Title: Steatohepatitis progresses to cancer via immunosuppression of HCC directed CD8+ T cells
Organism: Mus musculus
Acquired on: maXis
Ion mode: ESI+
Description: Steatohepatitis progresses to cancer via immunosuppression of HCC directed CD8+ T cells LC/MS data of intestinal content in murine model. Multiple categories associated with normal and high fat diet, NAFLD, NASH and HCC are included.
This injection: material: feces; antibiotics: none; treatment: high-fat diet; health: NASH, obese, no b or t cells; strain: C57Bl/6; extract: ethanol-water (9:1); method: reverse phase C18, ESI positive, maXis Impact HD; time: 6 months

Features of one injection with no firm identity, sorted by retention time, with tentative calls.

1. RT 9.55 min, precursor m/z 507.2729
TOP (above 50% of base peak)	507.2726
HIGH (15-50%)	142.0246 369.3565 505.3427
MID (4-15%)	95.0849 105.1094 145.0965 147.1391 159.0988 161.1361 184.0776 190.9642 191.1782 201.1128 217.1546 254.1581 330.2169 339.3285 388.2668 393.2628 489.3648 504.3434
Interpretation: Fragments with one fitting formula: 147.1391 C8H19O2+, 145.0965 C6H13N2O2+.

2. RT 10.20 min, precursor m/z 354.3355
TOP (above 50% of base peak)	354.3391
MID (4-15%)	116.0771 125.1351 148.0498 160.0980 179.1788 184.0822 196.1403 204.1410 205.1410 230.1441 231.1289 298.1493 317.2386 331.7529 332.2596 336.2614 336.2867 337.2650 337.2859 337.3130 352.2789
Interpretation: Best ion formula, uncertain: C22H44NO2+. A better scan would help confirm this.

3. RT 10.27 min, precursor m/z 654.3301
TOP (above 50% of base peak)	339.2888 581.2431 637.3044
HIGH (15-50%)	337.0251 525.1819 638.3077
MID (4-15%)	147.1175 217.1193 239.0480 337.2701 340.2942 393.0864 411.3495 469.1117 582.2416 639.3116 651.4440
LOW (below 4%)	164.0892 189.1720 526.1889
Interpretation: Best ion formula, uncertain: C33H54NO8P2+.
Peak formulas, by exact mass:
147.1175 = C11H15+
339.2888 = C21H39O3+
393.0864 = C15H23O8P2+
411.3495 = C25H47O4+
525.1819 = C25H35O8P2+ loss of C8H19N
581.2431 = C29H43O8P2+ loss of C4H11N
582.2416 = C28H42NO8P2+ loss of C5H12
637.3044 = C33H51O8P2+ loss of NH3
Candidates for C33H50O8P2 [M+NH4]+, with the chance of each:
CC(C)(C)c1ccc(OP2(=O)OCC3(CO2)COP(=O)(Oc2ccc(C(C)(C)C)cc2C(C)(C)C)OC3)c(C(C)(C)C)c1, p=0.27
CC(C)(C)c1cccc(C(C)(C)C)c1OP1(=O)OCC2(CO1)COP(=O)(Oc1c(C(C)(C)C)cccc1C(C)(C)C)OC2 (in silico), p=0.03
none of these, p=0.70

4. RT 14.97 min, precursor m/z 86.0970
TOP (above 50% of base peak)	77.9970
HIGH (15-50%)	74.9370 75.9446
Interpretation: Best ion formula, uncertain: C5H12N+.

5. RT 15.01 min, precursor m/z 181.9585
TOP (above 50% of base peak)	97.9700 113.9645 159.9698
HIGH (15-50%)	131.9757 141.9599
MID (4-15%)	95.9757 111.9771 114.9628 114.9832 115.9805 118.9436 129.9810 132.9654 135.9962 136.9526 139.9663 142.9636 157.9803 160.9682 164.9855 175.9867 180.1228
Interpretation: Likely inorganic or metal-containing ion.

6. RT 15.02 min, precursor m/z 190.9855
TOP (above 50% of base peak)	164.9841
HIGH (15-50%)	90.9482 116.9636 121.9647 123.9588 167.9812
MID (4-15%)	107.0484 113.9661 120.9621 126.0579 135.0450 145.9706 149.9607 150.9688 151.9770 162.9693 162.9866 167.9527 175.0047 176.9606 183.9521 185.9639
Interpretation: Ranked ion formulas (unconfirmed): C5H4ClN2O4+, score 0.15.
